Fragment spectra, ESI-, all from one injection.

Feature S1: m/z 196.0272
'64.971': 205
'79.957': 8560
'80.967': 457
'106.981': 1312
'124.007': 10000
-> Likely Tauropine, CC(NCCS(=O)(=O)O)C(=O)O (C5H11NO5S, [M-H]-). A better scan would help confirm this. Retention time: 5.4 min. Collision energy 30.
Peaks:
- 124.007: C2H6NO3S- taurine
- 106.981: C2H3O3S- (loss of C3H7NO2)
- 80.967: HO3S-
Ranked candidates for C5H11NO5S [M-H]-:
- Tauropine, CC(NCCS(=O)(=O)O)C(=O)O: 73%
- not listed: 27%

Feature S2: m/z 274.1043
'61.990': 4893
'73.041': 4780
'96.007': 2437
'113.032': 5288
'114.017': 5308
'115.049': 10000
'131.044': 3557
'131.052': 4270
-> Ion formula C10H16N3O6-; adduct and structure open. Retention time: 5.1 min. Collision energy 30.

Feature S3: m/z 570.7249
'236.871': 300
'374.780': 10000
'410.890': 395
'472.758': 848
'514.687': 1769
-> Reads as inorganic or metal-containing ion. Retention time: 5.4 min. Collision energy 30.

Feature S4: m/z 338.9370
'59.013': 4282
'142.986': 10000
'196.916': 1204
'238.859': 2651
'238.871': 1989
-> Reads as inorganic or metal-containing ion. The spectrum may be mixed. Retention time: 5.4 min. Collision energy 30.

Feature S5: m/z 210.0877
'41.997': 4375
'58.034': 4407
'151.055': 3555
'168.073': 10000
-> Best ion formula, uncertain: C9H12N3O3-. A better scan would help confirm this. Some main peaks are unassigned, so the spectrum may be mixed. Retention time: 4.9 min. Collision energy 30.

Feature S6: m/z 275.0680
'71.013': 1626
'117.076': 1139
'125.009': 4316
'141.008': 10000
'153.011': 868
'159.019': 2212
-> Best ion formula, uncertain: C12H16ClO5-. Another ion of the same compound would help confirm this. Some main peaks are unassigned, so the spectrum may be mixed. Retention time: 4.9 min. Collision energy 30.

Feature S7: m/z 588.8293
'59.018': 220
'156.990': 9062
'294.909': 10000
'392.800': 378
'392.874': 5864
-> Likely salt cluster ion: C8H7O14ClF3Na4K2-. Retention time: 5.4 min. Collision energy 30.

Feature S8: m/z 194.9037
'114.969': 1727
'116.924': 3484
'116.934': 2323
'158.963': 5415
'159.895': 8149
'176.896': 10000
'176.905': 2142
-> Reads as inorganic or metal-containing ion. Retention time: 5.0 min. Collision energy 30.

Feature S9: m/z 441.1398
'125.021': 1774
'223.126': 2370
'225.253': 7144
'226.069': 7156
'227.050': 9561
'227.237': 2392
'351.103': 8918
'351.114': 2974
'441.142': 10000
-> Ion formula C20H25O11-; adduct and structure open. A better scan would help confirm this. Retention time: 5.1 min. Collision energy 30.

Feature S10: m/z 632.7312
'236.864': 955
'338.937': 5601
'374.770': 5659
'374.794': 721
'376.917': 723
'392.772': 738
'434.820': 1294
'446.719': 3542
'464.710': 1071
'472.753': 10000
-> Reads as inorganic or metal-containing ion. Retention time: 5.4 min. Collision energy 30.

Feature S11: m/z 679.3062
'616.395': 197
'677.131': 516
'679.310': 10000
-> Best ion formula, uncertain: C40H43N2O8-. A better scan would help confirm this. Retention time: 5.1 min. Collision energy 30.

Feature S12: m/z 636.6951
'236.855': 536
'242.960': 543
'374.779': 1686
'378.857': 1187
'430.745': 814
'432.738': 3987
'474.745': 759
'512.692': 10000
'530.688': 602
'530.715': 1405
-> Reads as inorganic or metal-containing ion. Retention time: 5.5 min. Collision energy 30.

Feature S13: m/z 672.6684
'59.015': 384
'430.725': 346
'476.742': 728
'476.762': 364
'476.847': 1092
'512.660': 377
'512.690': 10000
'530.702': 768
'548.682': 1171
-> Reads as inorganic or metal-containing ion. A better scan would help confirm this. Retention time: 5.5 min. Collision energy 30.

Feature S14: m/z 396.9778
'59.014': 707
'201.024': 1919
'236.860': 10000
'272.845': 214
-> Reads as inorganic or metal-containing ion. The spectrum may be mixed. Retention time: 5.4 min. Collision energy 30.

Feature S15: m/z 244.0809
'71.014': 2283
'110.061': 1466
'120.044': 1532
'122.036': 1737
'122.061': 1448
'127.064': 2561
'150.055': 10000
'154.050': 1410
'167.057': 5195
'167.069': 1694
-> C10H14NO6-; most likely C10H15NO6 as [M-H]-. No structure assigned. A better scan would help confirm this. Retention time: 5.3 min. Collision energy 30.
Peaks:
- 167.057: C5H11O6- (loss of C5H3N)
- 154.050: C7H8NO3- (loss of C3H6O3)
- 150.055: C8H8NO2- (loss of C2H6O4)
- 122.061: C7H8NO-
- 120.044: C7H6NO-
- 110.061: C6H8NO-
- 71.014: C3H3O2-
Ranked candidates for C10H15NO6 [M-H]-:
- COC1CC2C(=O)NC(CO)(C(=O)O)C2(C)O1: 6%
- Mycosporine glycine, COC1=C(NCC(=O)O)CC(O)(CO)CC1=O: 6%
- not listed: 88%

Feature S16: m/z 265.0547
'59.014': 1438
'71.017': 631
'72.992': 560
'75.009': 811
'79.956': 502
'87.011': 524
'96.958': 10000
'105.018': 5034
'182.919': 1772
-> C13H13O4S-; most likely C13H14O4S as [M-H]-. No structure assigned. A better scan would help confirm this. Retention time: 5.1 min. Collision energy 30.
Peaks:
- 105.018: C3H5O4-
- 96.958: HO4S-
- 75.009: C2H3O3-
- 72.992: C2HO3-
- 59.014: C2H3O2-

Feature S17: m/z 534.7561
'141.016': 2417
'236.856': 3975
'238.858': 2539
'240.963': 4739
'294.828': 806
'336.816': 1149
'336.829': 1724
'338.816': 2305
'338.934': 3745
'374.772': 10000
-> Reads as inorganic or metal-containing ion. Retention time: 5.4 min. Collision energy 30.

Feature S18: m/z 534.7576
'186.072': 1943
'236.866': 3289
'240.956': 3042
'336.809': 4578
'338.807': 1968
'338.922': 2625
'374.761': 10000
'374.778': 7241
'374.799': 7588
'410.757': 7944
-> Reads as inorganic or metal-containing ion. A better scan would help confirm this. Retention time: 5.4 min. Collision energy 30.

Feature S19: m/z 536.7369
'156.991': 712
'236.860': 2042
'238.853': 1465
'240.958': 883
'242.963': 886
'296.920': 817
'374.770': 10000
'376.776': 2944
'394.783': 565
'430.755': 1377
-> Reads as inorganic or metal-containing ion. Retention time: 5.4 min. Collision energy 30.

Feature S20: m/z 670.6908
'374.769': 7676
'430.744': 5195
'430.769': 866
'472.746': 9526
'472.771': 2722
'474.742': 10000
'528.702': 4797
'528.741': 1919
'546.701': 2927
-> Reads as inorganic or metal-containing ion. Retention time: 5.5 min. Collision energy 30.

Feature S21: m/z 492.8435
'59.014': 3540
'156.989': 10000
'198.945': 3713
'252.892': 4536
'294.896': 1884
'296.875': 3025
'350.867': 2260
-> Reads as inorganic or metal-containing ion. Retention time: 5.4 min. Collision energy 30.

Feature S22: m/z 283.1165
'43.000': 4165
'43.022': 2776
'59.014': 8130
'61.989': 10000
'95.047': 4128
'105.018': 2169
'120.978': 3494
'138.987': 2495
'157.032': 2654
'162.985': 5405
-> Best ion formula, uncertain: C14H19O6-. A better scan would help confirm this. Some main peaks are unassigned, so the spectrum may be mixed. The spectrum may be mixed. Retention time: 5.0 min. Collision energy 30.

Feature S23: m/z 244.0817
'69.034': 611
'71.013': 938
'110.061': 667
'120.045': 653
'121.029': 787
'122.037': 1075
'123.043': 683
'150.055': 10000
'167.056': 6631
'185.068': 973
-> C10H14NO6-; most likely C10H15NO6 as [M-H]-. No structure assigned. A better scan would help confirm this. Retention time: 5.3 min. Collision energy 30.
Peaks:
- 167.056: C5H11O6- (loss of C5H3N)
- 150.055: C8H8NO2- (loss of C2H6O4)
- 121.029: C7H5O2-
- 120.045: C7H6NO-
- 110.061: C6H8NO-
- 71.013: C3H3O2-
- 69.034: C4H5O-
Ranked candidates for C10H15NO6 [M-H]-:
- COC1CC2C(=O)NC(CO)(C(=O)O)C2(C)O1: 6%
- Mycosporine glycine, COC1=C(NCC(=O)O)CC(O)(CO)CC1=O: 6%
- not listed: 88%

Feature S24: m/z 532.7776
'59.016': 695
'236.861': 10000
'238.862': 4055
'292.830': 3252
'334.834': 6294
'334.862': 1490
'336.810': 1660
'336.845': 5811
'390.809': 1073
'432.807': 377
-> Reads as inorganic or metal-containing ion. Retention time: 5.4 min. Collision energy 30.

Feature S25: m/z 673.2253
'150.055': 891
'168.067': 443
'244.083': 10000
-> Best ion formula, uncertain: C25H41N2O19-. Retention time: 5.3 min. Collision energy 30.
Peaks:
- 244.083: C10H14NO6-
- 168.067: C8H10NO3-
- 150.055: C8H8NO2-

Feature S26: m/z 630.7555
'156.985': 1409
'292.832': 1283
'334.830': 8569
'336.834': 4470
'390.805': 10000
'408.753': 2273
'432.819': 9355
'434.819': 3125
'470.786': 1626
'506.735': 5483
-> Reads as inorganic or metal-containing ion. A better scan would help confirm this. Retention time: 5.5 min. Collision energy 30.

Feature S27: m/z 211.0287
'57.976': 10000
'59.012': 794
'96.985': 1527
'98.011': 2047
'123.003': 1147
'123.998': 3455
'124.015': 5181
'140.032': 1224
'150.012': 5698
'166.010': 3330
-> Best ion formula, uncertain: C7H7N4O2S-. Retention time: 5.4 min. Collision energy 30.
Peaks:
- 166.010: C6H4N3OS- (loss of CH3NO)
- 150.012: C6H4N3S- (loss of CH3NO2)
- 124.015: C4H2N3O2- (loss of C3H5NS)
- 123.998: C4H2N3S- (loss of C3H5NO2)
- 123.003: C5H3N2S- (loss of C2H4N2O2)
- 96.985: C3HN2S-
- 57.976: CNS-

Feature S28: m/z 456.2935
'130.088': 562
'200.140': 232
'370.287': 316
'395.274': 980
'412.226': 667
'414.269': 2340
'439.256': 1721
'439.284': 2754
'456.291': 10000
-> Ion formula C20H38N7O5-; adduct and structure open. A better scan would help confirm this. Retention time: 4.9 min. Collision energy 30.

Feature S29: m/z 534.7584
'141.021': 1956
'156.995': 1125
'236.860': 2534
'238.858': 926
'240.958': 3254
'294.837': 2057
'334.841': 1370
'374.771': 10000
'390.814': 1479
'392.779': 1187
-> Reads as inorganic or metal-containing ion. Retention time: 5.4 min. Collision energy 30.

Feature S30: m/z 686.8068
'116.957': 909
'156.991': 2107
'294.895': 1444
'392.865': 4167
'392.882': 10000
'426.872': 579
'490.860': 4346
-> Reads as inorganic or metal-containing ion. A better scan would help confirm this. Retention time: 5.4 min. Collision energy 30.

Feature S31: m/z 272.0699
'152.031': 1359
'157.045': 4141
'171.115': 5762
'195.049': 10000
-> Best ion formula, uncertain: C10H14N3O4S-. A better scan would help confirm this. Retention time: 5.0 min. Collision energy 30.

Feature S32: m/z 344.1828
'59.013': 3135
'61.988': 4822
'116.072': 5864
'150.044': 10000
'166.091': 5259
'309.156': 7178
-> Ion formula C15H26N3O6-; adduct and structure open. A better scan would help confirm this. Retention time: 5.2 min. Collision energy 30.
Peaks:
- 116.072: C5H10NO2-
- 59.013: C2H3O2-

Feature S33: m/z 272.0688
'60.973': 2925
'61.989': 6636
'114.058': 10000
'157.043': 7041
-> Best ion formula, uncertain: C10H14N3O4S-. A better scan would help confirm this. Retention time: 5.0 min. Collision energy 30.
Peaks:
- 157.043: C6H9N2OS-
- 114.058: C5H8NO2-

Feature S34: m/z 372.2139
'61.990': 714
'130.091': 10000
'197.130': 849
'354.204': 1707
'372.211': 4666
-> Best ion formula, uncertain: C17H30N3O6-. Some main peaks are unassigned, so the spectrum may be mixed. Retention time: 5.0 min. Collision energy 30.

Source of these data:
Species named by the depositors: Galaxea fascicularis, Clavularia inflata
MS platform: ABI Sciex 6600 TripleTOF
Preparation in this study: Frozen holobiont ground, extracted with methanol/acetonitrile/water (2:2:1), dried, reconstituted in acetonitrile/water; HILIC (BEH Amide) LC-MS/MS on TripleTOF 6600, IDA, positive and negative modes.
Material: whole coral holobiont
Method: HILIC, negative mode
Time: 72 h
Treatment: heat stress (33 °C)
Sample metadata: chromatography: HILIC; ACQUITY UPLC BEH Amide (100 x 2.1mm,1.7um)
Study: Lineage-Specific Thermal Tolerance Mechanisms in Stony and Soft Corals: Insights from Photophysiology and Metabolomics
